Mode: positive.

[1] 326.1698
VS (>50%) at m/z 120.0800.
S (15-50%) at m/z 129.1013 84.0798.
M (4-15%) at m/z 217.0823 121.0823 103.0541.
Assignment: Small ions: 120.0800 C8H10N+, 103.0541 C8H7+, 84.0798 C5H10N+. Often a marker: 120.0800 (phenylalanine immonium), 84.0798 (lysine or pipecolate immonium); isomers are possible. Tentative formulas, best first: C15H24N3O5+ (score 0.35, explains 85%). Observed at 2.6 min.

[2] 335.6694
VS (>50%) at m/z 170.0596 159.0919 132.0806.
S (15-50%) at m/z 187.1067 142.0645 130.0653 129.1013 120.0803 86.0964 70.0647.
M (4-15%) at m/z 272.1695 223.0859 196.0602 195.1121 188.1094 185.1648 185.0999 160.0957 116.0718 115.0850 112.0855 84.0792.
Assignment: Small ions: 132.0806 C9H10N+, 130.0653 C9H8N+, 120.0803 C8H10N+, 115.0850 C5H11N2O+, 86.0964 C5H12N+, 84.0792 C5H10N+, 70.0647 C4H8N+. Often a marker: 130.0653 (indole methylene), 120.0803 (phenylalanine immonium), 86.0964 (leucine or isoleucine immonium); isomers are possible. Observed at 2.6 min.

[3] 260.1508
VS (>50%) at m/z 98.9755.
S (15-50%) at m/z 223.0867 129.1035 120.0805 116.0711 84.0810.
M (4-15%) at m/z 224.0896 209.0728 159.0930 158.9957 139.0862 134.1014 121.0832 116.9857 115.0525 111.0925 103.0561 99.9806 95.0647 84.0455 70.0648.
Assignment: Small ions: 116.0711 C5H10NO2+, 84.0810 C5H10N+, 70.0648 C4H8N+. Often a marker: 84.0810 (lysine or pipecolate immonium); isomers are possible. Observed at 2.4 min.

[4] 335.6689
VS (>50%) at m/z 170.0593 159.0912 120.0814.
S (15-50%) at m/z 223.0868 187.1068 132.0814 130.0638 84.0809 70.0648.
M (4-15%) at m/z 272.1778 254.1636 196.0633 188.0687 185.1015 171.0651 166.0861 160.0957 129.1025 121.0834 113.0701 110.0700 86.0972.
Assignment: Small ions: 132.0814 C9H10N+, 129.1025 C6H13N2O+, 120.0814 C8H10N+, 113.0701 C5H9N2O+, 86.0972 C5H12N+, 84.0809 C5H10N+, 70.0648 C4H8N+. Often a marker: 120.0814 (phenylalanine immonium), 84.0809 (lysine or pipecolate immonium), 70.0648 (proline immonium); isomers are possible. Observed at 2.6 min.

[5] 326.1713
VS (>50%) at m/z 129.1023 [C6H13N2O+] 120.0806 [C8H10N+].
S (15-50%) at m/z 238.0868 84.0801 [C5H10N+].
M (4-15%) at m/z 310.1087 282.0780 229.1534 [C11H21N2O3+] 223.0872 [C14H11N2O+] 217.0892 215.1403 207.1501 195.1131 [C10H15N2O2+] 153.0673 144.0858 139.0838 136.0768 121.0850 110.0715 [C5H8N3+] 103.0530 [C8H7+] 91.0546 [C7H7+] 72.0797 [C4H10N+] 70.0647 [C4H8N+].
Assignment: Best ion formula, uncertain: C15H24N3O5+. The call may need more than this one scan. Observed at 2.5 min.

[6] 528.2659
VS (>50%) at m/z 300.1183 [C12H18N3O6+].
S (15-50%) at m/z 413.2034 [C18H29N4O7+] 385.2084 301.1216 213.0863 [C9H13N2O4+] 185.0913 [C8H13N2O3+] 157.0967 [C7H13N2O2+].
M (4-15%) at m/z 528.2665 [C23H38N5O9+ precursor] 414.2018 [C22H28N3O5+] 395.1945 386.2107 326.1693 [C15H24N3O5+] 282.1080 [C12H16N3O5+] 229.1550 [C11H21N2O3+] 228.1355 223.0867 [C14H11N2O+] 214.0912 201.1244 186.0965 116.0706 [C5H10NO2+] 86.0957 [C5H12N+] 70.0645 [C4H8N+].
Assignment: Ion C23H38N5O9+, likely [M+H]+ of C23H37N5O9; structure open. Observed at 2.6 min.

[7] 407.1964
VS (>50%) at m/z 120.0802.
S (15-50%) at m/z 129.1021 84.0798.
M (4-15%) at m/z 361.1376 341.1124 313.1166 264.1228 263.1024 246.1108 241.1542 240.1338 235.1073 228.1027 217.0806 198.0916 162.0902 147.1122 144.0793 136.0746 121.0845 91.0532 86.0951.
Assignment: Small ions: 120.0802 C8H10N+, 86.0951 C5H12N+, 84.0798 C5H10N+. Often a marker: 120.0802 (phenylalanine immonium), 84.0798 (lysine or pipecolate immonium); isomers are possible. Tentative formulas, best first: C24H27N2O4+ (score 0.17, explains 88%). Observed at 2.6 min.

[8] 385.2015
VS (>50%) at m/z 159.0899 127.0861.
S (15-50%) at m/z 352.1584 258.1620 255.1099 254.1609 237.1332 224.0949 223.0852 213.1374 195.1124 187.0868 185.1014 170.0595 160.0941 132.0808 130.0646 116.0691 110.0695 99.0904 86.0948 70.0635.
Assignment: Small ions: 132.0808 C9H10N+, 130.0646 C9H8N+, 116.0691 C5H10NO2+, 99.0904 C5H11N2+. Often a marker: 130.0646 (indole methylene); isomers are possible. Observed at 2.7 min.

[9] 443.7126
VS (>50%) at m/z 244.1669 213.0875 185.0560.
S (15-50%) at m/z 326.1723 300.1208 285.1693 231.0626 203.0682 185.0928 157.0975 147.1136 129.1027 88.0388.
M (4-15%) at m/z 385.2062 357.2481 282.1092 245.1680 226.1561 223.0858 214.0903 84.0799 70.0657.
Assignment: Small ions: 129.1027 C6H13N2O+, 88.0388 C3H6NO2+, 84.0799 C5H10N+, 70.0657 C4H8N+. Observed at 2.4 min.

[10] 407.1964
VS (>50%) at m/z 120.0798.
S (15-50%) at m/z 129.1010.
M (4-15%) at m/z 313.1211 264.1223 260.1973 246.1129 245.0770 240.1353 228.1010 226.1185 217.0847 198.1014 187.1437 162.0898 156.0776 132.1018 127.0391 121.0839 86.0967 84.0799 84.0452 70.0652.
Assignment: Small ions: 127.0391 C6H7O3+, 120.0798 C8H10N+, 86.0967 C5H12N+, 84.0799 C5H10N+, 84.0452 C4H6NO+, 70.0652 C4H8N+. Often a marker: 120.0798 (phenylalanine immonium); isomers are possible. Observed at 2.6 min.

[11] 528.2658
VS (>50%) at m/z 300.1188 [C12H18N3O6+].
S (15-50%) at m/z 413.2023 [C18H29N4O7+] 385.2082 301.1210 213.0871 [C9H13N2O4+] 185.0919 [C8H13N2O3+] 157.0974 [C7H13N2O2+].
M (4-15%) at m/z 528.2688 [C23H38N5O9+ precursor] 414.2127 386.2132 326.1712 302.1278 [C7H20N5O8+] 282.1099 229.1532 [C11H21N2O3+] 228.1330 [C10H18N3O3+] 223.0862 [C14H11N2O+] 214.0905 201.1247 186.0952 136.0759 [C8H10NO+] 116.0705 [C5H10NO2+] 70.0643 [C4H8N+].
Assignment: Ion C23H38N5O9+, likely [M+H]+ of C23H37N5O9; structure open. Observed at 2.6 min.

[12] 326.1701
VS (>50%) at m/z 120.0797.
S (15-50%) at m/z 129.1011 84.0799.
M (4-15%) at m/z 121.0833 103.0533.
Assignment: Small ions: 120.0797 C8H10N+, 103.0533 C8H7+, 84.0799 C5H10N+. Often a marker: 120.0797 (phenylalanine immonium), 84.0799 (lysine or pipecolate immonium); isomers are possible. Tentative formulas, best first: C15H24N3O5+ (score 0.34, explains 93%). Observed at 2.7 min.

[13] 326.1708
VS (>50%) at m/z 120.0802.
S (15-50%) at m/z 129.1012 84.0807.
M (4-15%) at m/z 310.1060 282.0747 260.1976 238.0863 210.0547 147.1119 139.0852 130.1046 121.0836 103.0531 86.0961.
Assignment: Small ions: 147.1119 C6H15N2O2+, 120.0802 C8H10N+, 86.0961 C5H12N+, 84.0807 C5H10N+. Often a marker: 120.0802 (phenylalanine immonium), 84.0807 (lysine or pipecolate immonium); isomers are possible. Observed at 2.6 min.

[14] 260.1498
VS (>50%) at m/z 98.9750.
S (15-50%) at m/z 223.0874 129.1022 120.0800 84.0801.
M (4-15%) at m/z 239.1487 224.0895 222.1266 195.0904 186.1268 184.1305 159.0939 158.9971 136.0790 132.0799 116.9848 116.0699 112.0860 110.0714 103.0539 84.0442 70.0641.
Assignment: Small ions: 116.0699 C5H10NO2+, 84.0801 C5H10N+, 84.0442 C4H6NO+, 70.0641 C4H8N+. Often a marker: 84.0801 (lysine or pipecolate immonium); isomers are possible. Observed at 2.5 min.

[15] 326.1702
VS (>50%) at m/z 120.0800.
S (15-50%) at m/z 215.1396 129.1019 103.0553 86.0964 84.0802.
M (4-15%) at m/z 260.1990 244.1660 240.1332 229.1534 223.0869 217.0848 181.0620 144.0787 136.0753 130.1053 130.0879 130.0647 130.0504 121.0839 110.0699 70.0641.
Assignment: Small ions: 130.0647 C9H8N+, 120.0800 C8H10N+, 86.0964 C5H12N+, 84.0802 C5H10N+, 70.0641 C4H8N+. Often a marker: 120.0800 (phenylalanine immonium), 86.0964 (leucine or isoleucine immonium), 84.0802 (lysine or pipecolate immonium); isomers are possible. Tentative formulas, best first: C15H24N3O5+ (score 0.31, explains 84%). Observed at 2.5 min.

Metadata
Organism or sample type: Pseudomonas aeruginosa
Instrument: impact
Time: 72 h
Setting: static 24-well plate, 37 C
Medium: ASMDM artificial sputum medium
Porcine gastric mucin % w/v: 1
Strain: PAO1
Project: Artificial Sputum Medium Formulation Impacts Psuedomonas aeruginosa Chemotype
Tags: artificial sputum medium, ASM, Biofilm
Repository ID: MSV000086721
